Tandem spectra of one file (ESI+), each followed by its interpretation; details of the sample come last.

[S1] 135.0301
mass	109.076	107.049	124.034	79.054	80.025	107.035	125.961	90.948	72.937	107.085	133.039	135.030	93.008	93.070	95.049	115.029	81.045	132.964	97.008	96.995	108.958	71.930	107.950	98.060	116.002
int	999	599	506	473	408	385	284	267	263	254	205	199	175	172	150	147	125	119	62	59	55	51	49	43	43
Composition C5H3N4O+; not identified further. This scan alone may not settle the call. Much of the strong signal is not assigned to this ion. It comes off at 3.4 min.

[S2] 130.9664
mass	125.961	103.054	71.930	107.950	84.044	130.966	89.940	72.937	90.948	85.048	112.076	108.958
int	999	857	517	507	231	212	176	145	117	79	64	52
Likely iron adduct ion: FeC2H5NO2+. It comes off at 3.4 min.

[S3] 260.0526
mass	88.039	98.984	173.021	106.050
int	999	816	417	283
[M+H]+ of C6H14NO8P, probably glycero-3-phosphoserine, NC(COP(=O)(O)OCC(O)CO)C(=O)O. It comes off at 3.4 min.
Possible structures for C6H14NO8P [M+H]+ (probability): glycero-3-phosphoserine, NC(COP(=O)(O)OCC(O)CO)C(=O)O, p=75% | NC(COP(=O)(O)OC(CO)CO)C(=O)O, p=5% | none of these, p=20%
Peaks: 173.021 C3H10O6P+ | 106.050 C3H8NO3+ | 98.984 H4O4P+ | 88.039 C3H6NO2+

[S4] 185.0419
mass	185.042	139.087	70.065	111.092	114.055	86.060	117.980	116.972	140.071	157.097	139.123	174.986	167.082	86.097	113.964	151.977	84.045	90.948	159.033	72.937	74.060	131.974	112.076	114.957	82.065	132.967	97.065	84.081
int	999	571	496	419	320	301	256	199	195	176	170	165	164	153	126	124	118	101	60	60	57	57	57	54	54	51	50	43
Unassigned. It comes off at 3.5 min.

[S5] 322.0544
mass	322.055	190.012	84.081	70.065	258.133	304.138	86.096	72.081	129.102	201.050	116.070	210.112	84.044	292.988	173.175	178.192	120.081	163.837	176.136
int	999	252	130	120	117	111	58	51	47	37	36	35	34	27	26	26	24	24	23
Tentative composition C10H13KN5O5+. This ion alone may not settle the call. It comes off at 3.5 min.
Peaks: 322.055 precursor | 201.050 C7H9N2O5+ | 120.081 C8H10N+ | 116.070 C5H10NO2+ | 84.081 C5H10N+ | 84.044 C4H6NO+ | 72.081 C4H10N+ | 70.065 C4H8N+

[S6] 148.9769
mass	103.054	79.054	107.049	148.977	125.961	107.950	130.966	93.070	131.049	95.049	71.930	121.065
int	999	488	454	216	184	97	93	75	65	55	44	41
Likely iron adduct ion: FeC2H7NO3+. It comes off at 3.6 min.

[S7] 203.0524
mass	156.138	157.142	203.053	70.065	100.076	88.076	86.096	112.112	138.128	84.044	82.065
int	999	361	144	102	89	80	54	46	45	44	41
Unknown. It comes off at 3.7 min.

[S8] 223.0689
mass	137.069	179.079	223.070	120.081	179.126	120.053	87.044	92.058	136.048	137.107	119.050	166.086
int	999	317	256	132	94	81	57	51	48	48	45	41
Ion C8H12N2NaO4+, likely [M+Na]+ of C8H12N2O4; structure open. This ion alone may not settle the call. It comes off at 3.8 min.
Peaks: 223.070 precursor | 179.079 C7H12N2NaO2+ | 137.069 C5H10N2NaO+ | 120.081 C8H10N+ | 119.050 C8H7O+ | 87.044 C4H7O2+

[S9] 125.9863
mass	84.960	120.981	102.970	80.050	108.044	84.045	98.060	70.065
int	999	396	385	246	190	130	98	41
Likely calcium adduct ion: CaC3H4NO2+. It comes off at 3.9 min.

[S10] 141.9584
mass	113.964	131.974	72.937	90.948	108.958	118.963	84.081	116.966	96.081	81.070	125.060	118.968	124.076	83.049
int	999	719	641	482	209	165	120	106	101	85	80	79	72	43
Reads as inorganic or metal-containing ion. It comes off at 3.9 min.

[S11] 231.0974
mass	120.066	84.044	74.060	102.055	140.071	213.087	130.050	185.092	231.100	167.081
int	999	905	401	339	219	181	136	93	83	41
[M+H-H2O]+ of C9H16N2O6; a weak lead is Glu-Thr, CC(O)C(NC(=O)C(N)CCC(=O)O)C(=O)O or something close to it. It comes off at 3.9 min.
Possible structures (probability): CC(O)C(NC(=O)C1CCC(=O)N1)C(=O)O as [M+H]+, p=25% | Glu-Thr, CC(O)C(NC(=O)C(N)CCC(=O)O)C(=O)O as [M+H-H2O]+, p=20% | gamma-glutamylthreonine, CC(O)C(NC(=O)CCC(N)C(=O)O)C(=O)O as [M+H-H2O]+, p=4% | none of these, p=51%
Peaks: 231.100 precursor | 213.087 C9H13N2O4+ | 185.092 C8H13N2O3+ | 167.081 C8H11N2O2+ | 140.071 C7H10NO2+ | 130.050 C5H8NO3+ | 120.066 C4H10NO3+ | 102.055 C4H8NO2+ | 84.044 C4H6NO+ | 74.060 C3H8NO+

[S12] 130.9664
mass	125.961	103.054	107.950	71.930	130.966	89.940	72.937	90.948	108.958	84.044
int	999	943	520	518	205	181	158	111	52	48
Likely iron adduct ion: FeC2H5NO2+. It comes off at 4.0 min.

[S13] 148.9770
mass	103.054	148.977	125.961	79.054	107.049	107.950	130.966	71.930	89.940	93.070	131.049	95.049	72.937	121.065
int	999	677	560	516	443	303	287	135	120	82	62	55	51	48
Likely iron adduct ion: FeC2H7NO3+. It comes off at 4.1 min.

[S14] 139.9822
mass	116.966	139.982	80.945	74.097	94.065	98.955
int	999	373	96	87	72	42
Reads as inorganic or metal-containing ion. This scan alone may not settle the call. It comes off at 4.1 min.

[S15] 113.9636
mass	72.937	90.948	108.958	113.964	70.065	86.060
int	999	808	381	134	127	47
Likely iron adduct ion: FeC2H4NO+. It comes off at 4.1 min.

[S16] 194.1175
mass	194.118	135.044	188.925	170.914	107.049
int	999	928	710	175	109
[M]+ of C11H16NO2; best candidate, uncertain: (4-carboxyphenyl)methyl-trimethylazanium, C[N+](C)(C)Cc1ccc(C(=O)O)cc1. It comes off at 4.1 min.
Possible structures for C11H16NO2 [M]+ (probability): (4-carboxyphenyl)methyl-trimethylazanium, C[N+](C)(C)Cc1ccc(C(=O)O)cc1, p=53% | (3-carboxyphenyl)methyl-trimethylazanium, C[N+](C)(C)Cc1cccc(C(=O)O)c1, p=3% | none of these, p=44%
Peaks: 194.118 precursor | 135.044 C8H7O2+ | 107.049 C7H7O+

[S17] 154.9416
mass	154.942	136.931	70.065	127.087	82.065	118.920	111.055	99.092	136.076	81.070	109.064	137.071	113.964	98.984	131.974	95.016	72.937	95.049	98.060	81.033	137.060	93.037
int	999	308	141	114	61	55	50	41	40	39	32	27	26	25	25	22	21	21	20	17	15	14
Losses from the precursor: H2O to 136.931, 2 H2O to 118.920. It comes off at 4.2 min.

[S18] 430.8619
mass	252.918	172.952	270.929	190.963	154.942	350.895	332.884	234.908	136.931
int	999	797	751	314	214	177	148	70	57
Reads as inorganic or metal-containing ion. It comes off at 4.2 min.

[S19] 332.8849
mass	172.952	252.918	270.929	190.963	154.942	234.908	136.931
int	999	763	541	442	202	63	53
Reads as inorganic or metal-containing ion. It comes off at 4.2 min.

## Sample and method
Organism or sample type: Penicillium
MS platform: Q Exactive
Preparation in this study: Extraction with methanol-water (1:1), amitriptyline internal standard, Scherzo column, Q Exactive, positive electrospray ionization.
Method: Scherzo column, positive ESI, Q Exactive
Material: fungal Filtrate
Extract: methanol-water (1:1)
Dataset: Tomato Endophyte Positive Mode
Keywords: Tomato, Endophyte
Accession: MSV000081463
